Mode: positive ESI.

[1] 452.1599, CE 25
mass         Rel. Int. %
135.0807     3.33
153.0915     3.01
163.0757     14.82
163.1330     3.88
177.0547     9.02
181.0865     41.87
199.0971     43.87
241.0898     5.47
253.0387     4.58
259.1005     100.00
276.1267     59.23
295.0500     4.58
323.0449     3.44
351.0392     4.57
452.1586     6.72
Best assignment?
Ion formula probably C18H30NO10S+.
Assigned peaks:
  163.0757: C10H11O2+
  177.0547: C10H9O3+
  181.0865: C10H13O3+
  199.0971: C10H15O4+
  241.0898: C12H17O3S+
  253.0387: C8H13O7S+
  259.1005: C12H19O4S+
  276.1267: C12H22NO4S+
  351.0392: C12H15O10S+
  452.1586: precursor

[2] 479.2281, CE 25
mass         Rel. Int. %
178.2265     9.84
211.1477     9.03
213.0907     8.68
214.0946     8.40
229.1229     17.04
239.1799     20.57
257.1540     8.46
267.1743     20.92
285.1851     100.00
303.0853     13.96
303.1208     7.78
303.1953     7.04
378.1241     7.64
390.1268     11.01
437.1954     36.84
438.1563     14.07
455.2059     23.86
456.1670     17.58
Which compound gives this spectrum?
C25H35O9+; most likely C25H34O9 as [M+H]+. No structure assigned.
Assigned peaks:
  211.1477: C16H19+
  213.0907: C14H13O2+
  229.1229: C15H17O2+
  239.1799: C18H23+
  257.1540: C17H21O2+
  267.1743: C19H23O+
  285.1851: C19H25O2+
  303.1953: C19H27O3+

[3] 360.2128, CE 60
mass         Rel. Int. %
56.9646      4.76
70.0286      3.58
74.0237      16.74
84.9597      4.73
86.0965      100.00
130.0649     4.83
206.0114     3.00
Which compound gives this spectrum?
C16H30N3O6+; most likely C16H29N3O6 as [M+H]+. No structure assigned. A better scan would help confirm this.
Assigned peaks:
  74.0237: C2H4NO2+
  86.0965: C5H12N+
  130.0649: C9H8N+

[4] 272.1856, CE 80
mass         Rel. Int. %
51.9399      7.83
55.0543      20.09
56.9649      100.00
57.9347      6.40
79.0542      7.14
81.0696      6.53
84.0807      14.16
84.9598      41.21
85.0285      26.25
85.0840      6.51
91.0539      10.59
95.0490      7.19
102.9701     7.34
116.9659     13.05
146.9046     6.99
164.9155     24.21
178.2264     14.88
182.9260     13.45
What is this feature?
The ion is C14H26NO4+. Some main peaks are unassigned, so the spectrum may be mixed.

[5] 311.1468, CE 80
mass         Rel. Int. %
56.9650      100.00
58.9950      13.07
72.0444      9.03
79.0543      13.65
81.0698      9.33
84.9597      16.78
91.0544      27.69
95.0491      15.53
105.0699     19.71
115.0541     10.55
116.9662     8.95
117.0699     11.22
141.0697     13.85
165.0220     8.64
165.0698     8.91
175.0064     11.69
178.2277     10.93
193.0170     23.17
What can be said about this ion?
By mass alone: 141.0697 C11H9+, 117.0699 C9H9+, 115.0541 C9H7+, 105.0699 C8H9+, 95.0491 C6H7O+, 91.0544 C7H7+, 81.0698 C6H9+, 79.0543 C6H7+, 72.0444 C3H6NO+. Commonly read as 91.0544 (benzyl or tropylium), though other structures fit. No formula scored well. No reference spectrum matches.

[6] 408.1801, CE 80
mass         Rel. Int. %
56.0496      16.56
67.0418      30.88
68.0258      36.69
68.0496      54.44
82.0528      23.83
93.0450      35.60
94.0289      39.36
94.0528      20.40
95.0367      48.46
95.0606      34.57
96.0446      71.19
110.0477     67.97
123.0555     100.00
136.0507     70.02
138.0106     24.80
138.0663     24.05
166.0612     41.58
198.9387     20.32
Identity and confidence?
By mass alone: 138.0663 C6H8N3O+, 123.0555 C6H7N2O+, 96.0446 C5H6NO+, 95.0606 C5H7N2+, 94.0289 C5H4NO+, 93.0450 C5H5N2+, 68.0496 C4H6N+, 56.0496 C3H6N+. Formula candidates: C16H30N3O7S+ (score 0.17, explains 93%). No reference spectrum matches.

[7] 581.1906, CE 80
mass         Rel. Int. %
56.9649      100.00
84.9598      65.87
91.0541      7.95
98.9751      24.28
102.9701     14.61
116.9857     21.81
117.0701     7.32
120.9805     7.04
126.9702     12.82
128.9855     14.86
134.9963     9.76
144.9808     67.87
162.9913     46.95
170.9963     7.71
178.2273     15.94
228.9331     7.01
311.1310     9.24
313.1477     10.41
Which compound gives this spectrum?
By mass alone: 117.0701 C9H9+, 91.0541 C7H7+. No formula scored well. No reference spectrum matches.

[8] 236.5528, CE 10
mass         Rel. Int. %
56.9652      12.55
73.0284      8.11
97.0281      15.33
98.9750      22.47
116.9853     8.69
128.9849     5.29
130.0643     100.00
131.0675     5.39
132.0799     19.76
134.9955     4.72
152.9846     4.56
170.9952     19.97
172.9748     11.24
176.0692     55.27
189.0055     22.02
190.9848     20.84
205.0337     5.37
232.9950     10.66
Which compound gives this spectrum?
No formula scored well. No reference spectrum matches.

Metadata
Organism listed for the study: Homo sapiens
Project: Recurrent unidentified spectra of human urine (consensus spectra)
